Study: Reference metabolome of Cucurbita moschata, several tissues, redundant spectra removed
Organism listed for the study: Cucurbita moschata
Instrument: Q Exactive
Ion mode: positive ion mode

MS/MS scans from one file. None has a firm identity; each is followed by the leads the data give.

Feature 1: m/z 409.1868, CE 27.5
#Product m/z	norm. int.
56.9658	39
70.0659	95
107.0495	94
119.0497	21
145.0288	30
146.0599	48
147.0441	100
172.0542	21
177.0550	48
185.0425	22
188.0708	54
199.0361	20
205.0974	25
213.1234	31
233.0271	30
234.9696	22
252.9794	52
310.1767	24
Tentative composition C22H25N4O4+. Confidence 0.59.

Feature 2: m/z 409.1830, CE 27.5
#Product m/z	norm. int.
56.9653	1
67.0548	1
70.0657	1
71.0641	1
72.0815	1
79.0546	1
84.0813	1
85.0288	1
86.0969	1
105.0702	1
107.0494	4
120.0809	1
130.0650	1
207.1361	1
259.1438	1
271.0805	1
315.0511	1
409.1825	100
Small ions: 107.0494 C7H7O+, 79.0546 C6H7+, 70.0657 C4H8N+. Commonly read as 70.0657 (proline immonium), though other structures fit. Formula: undetermined. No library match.

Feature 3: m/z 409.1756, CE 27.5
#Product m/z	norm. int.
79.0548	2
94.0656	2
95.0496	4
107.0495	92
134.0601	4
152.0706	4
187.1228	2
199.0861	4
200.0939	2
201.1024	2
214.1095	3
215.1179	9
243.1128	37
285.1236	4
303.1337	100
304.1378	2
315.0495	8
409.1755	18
Tentative composition C23H25N2O5+. Confidence 0.61.
